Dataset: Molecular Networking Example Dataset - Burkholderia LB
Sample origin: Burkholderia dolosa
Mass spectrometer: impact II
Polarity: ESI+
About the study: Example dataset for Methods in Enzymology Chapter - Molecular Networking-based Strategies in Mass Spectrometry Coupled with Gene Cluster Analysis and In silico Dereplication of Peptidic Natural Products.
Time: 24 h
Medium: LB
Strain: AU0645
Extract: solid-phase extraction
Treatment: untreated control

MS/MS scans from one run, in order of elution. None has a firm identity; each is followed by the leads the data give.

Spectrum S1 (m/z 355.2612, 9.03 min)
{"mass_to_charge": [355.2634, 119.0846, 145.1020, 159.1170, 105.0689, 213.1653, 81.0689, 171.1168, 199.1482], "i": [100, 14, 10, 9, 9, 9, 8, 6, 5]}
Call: Best ion formula, uncertain: C24H35O2+. Confidence 0.72.
Peak assignments: 81.0689 C6H9+; 105.0689 C8H9+; 119.0846 C9H11+; 145.1020 C11H13+; 159.1170 C12H15+ loss of C12H20O2; 171.1168 C13H15+ loss of C11H20O2; 199.1482 C15H19+ loss of C9H16O2; 213.1653 C16H21+ loss of C8H14O2; 355.2634 C24H35O2+ (precursor)

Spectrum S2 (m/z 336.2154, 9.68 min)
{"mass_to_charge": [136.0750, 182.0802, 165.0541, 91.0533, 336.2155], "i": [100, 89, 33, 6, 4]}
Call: [M+H]+ of C19H29NO4, probably C10:0 N-Acyl Tyrosine, CCCCCCCCCC(=O)NC(Cc1ccc(O)cc1)C(=O)O. Likely class: Carboxylic acids and derivatives. Confidence 0.75.
Peak assignments: 91.0533 C7H7+ benzyl/tropylium; 136.0750 C8H10NO+ tyrosine immonium; 165.0541 C9H9O3+ from *C(Cc1ccc(O)cc1)C(=O)O; 182.0802 C9H12NO3+ from *NC(Cc1ccc(O)cc1)C(=O)O; 336.2155 C19H30NO4+ (precursor)
Ranked candidates for C19H29NO4 [M+H]+: C10:0 N-Acyl Tyrosine, CCCCCCCCCC(=O)NC(Cc1ccc(O)cc1)C(=O)O: 0.75; other: 0.25

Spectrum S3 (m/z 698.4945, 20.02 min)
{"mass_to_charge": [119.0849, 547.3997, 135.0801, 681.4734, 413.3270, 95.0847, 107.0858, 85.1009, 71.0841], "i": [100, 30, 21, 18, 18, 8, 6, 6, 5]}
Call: Best ion formula, uncertain: C42H68NO7+. Confidence 0.64.
Peak assignments: 71.0841 C5H11+; 85.1009 C6H13+; 95.0847 C7H11+; 107.0858 C8H11+; 119.0849 C9H11+; 135.0801 C9H11O+; 413.3270 C24H45O5+; 547.3997 C33H55O6+ loss of C9H13NO; 681.4734 C42H65O7+ loss of NH3
Ranked candidates for C42H64O7 [M+NH4]+: CCCCCCCCCCCCCCCCCC(=O)OCC(O)C1OC(c2ccc(C)c(C)c2)OC2COC(c3ccc(C)c(C)c3)OC21: 0.33; other: 0.67
